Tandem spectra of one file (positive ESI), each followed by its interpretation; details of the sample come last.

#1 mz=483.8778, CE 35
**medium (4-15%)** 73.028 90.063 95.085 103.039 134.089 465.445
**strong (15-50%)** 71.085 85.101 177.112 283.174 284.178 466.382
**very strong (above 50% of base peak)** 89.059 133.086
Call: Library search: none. No formula scored well. Fragments with one fitting formula: 103.039 C4H7O3+, 95.085 C7H11+, 89.059 C4H9O2+, 85.101 C6H13+, 73.028 C3H5O2+, 71.085 C5H11+. Commonly read as 89.059 (polyethylene glycol unit), though other structures fit. The spectrum may be mixed. RT = 295 s

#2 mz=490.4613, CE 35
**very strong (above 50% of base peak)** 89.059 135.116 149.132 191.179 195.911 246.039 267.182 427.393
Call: Ion formula probably C32H60NO2+. RT = 295 s.
Chance of each structure for C32H56O2 [M+NH4]+: 0.11 CCOC(C)(C)CCCC(C)C1CCC2(C)C3CCC4C(C)(C)C(O)CCC45CC35CCC12C | 0.89 not listed
Peak assignments: 135.116 C10H15+ | 149.132 C11H17+ | 191.179 C14H23+ | 427.393 C30H51O+ loss of C2H9NO

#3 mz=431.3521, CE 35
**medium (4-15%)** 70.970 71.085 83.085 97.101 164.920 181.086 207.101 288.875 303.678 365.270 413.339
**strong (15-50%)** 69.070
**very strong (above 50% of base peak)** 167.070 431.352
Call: Ion formula C28H47O3+; adduct and structure open. A better scan would help confirm this. RT = 295 s.
Chance of each structure for C28H46O3 [M+H]+: 0.11 CC(=CCC1=C(O)C(C)=C(C)C(=O)C1=O)CCCC(C)CCCC(C)CCCC(C)C | 0.05 CC1=C(C)C2=C(CCC(C)(CCCC(C)CCCC(C)CCCC(C)C)O2)C(=O)C1=O | 0.03 COC1=C(CC=C(C)CCCC(C)CCCC(C)CCCC(C)C)C(=O)C(C)=CC1=O | 0.03 Cc1c(O)cc2c(c1C=O)OC(C)(CCCC(C)CCCC(C)CCCC(C)C)CC2 | 0.03 COC1=CC(=O)C(C)=C(CC=C(C)CCCC(C)CCCC(C)CCCC(C)C)C1=O (in silico) | 0.75 not listed
Peak assignments: 69.070 C5H9+ | 71.085 C5H11+ | 83.085 C6H11+ | 97.101 C7H13+ | 167.070 C9H11O3+ | 181.086 C10H13O3+ | 207.101 C12H15O3+ | 413.339 C28H45O2+ loss of H2O | 431.352 precursor

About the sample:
Sample origin: Homo sapiens
Acquired on: Obitrap ID-X Tribrid
Material: tibial bone
Time: 219 days post-mortem
Method: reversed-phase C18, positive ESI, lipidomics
Clinical group: deceased body donor
Decomposition stage: Skeletonised
Title: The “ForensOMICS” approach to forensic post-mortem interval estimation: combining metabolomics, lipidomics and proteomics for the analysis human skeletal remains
